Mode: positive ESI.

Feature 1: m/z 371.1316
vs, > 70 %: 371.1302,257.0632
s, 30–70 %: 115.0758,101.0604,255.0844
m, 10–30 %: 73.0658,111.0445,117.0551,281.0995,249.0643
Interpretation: Small ions: 117.0551 C5H9O3+, 115.0758 C6H11O2+, 111.0445 C6H7O2+, 101.0604 C5H9O2+, 73.0658 C4H9O+. tR 6.4 min.

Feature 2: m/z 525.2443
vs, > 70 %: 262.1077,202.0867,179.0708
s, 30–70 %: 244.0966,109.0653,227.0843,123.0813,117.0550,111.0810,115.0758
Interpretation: Small ions: 123.0813 C8H11O+, 117.0550 C5H9O3+, 115.0758 C6H11O2+, 111.0810 C7H11O+, 109.0653 C7H9O+. Formula candidates: C25H37N2O10+ (95% of fragment height). tR 6.4 min.

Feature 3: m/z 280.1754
vs, > 70 %: 245.1384 [C12H21O5+ (H2O + NH3 lost)],105.0706 [C8H9+ (C4H17NO6 lost)]
s, 30–70 %: 71.0865 [C5H11+]
m, 10–30 %: 101.0241 [C4H5O3+ (C8H21NO3 lost)],246.1415,175.0604,121.0288 [C7H5O2+ (C5H21NO4 lost)],157.0495,238.0531,101.0604 [C5H9O2+ (C7H17NO4 lost)]
Interpretation: Ion C12H26NO6+, likely [M+NH4]+ of C12H22O6; structure open. Another ion of the same compound would help confirm this. (p = 0.77). tR 6.4 min.

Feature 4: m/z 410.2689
vs, > 70 %: 335.2371 [C24H31O+ (C2H5NO2 lost)],115.0758 [C6H11O2+],121.0653 [C8H9O+],117.0550 [C5H9O3+]
s, 30–70 %: 143.0705,186.2220 [C12H28N+],317.2267 [C24H29+ (C2H7NO3 lost)],187.0605,101.0605 [C5H9O2+],352.1551
Interpretation: Tentative composition C26H36NO3+. Another ion of the same compound would help confirm this. (p = 0.81). tR 6.4 min.

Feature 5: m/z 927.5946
vs, > 70 %: 335.2369 [C24H31O+]
s, 30–70 %: 428.2792 [C26H38NO4+],446.2899 [C26H40NO5+],410.2689 [C26H36NO3+],353.2471 [C24H33O2+]
m, 10–30 %: 336.2402,317.2262 [C24H29+],429.2826,447.2942,411.2729
Interpretation: Tentative composition C52H83N2O12+. (p = 0.83). tR 6.4 min.

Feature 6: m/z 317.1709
vs, > 70 %: 88.0401 [C3H6NO2+],132.1023 [C6H14NO2+ (C8H11NO4 lost)]
s, 30–70 %: 117.0550 [C5H9O3+],86.0972 [C5H12N+],143.0706,115.0758 [C6H11O2+],73.0658 [C4H9O+]
m, 10–30 %: 111.0445 [C6H7O2+],160.0969 [C7H14NO3+ (C7H11NO3 lost)],101.0605 [C5H9O2+]
Interpretation: Tentative composition C14H25N2O6+. The call may need more than this one scan. (p = 0.64). tR 6.4 min.

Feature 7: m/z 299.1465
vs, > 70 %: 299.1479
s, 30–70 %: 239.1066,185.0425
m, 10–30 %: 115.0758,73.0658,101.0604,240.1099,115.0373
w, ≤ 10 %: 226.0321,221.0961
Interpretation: Small ions: 115.0758 C6H11O2+, 101.0604 C5H9O2+. tR 6.4 min.

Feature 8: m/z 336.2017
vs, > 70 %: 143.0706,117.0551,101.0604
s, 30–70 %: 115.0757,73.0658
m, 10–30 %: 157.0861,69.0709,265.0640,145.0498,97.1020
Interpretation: Small ions: 117.0551 C5H9O3+, 115.0757 C6H11O2+, 101.0604 C5H9O2+, 97.1020 C7H13+. Formula candidates: C15H30NO7+ (65% of fragment height). tR 6.4 min.

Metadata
Organism: Fusarium fujikuroi
Mass spectrometer: Q Exactive
Material: culture extract
Medium: high-nitrogen ICI medium (60 mM NH4NO3)
Treatment: unconditioned medium control
Title: Fusarium
Tags: Co-Culture 10% ICI 100% ICI
